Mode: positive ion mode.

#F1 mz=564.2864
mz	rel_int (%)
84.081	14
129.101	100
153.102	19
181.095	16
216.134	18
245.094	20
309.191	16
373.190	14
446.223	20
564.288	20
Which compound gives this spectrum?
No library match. No confident formula. By mass alone: 84.081 C5H10N+. RT 173 s.

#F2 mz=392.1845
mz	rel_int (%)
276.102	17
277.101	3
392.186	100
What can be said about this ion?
Tentative composition C22H27NNaO4+. This ion alone may not settle the call. RT 256 s.

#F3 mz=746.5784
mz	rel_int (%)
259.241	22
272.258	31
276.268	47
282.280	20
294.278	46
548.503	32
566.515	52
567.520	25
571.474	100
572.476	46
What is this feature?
Likely formula C41H79NO10 ([M+H]+, ion C41H80NO10+). Class: Sphingolipids. Confidence 0.86. RT 561 s.
Peak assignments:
  259.241 C19H31+
  272.258 C16H34NO2+
  276.268 C19H34N+
  282.280 C18H36NO+
  294.278 C19H36NO+
  548.503 C35H66NO3+
  566.515 C35H68NO4+

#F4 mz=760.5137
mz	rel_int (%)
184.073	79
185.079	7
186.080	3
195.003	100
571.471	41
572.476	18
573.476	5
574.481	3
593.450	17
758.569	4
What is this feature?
Tentative composition C40H75NO10P+. Confidence 0.85. RT 568 s.
Peak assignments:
  195.003 C5H8O6P+
  571.471 C37H63O4+

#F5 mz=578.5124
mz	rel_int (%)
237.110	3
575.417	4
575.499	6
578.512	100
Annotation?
Ion formula C34H69NNaO4+; adduct and structure open. This ion alone may not settle the call. RT 677 s.

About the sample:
Source given for the study: food metagenome
MS platform: maXis
Extract: ethanol
Material: food and beverage
Method: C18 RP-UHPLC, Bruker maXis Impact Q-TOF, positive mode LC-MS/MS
Data set: Global Foodomics dataset 3500
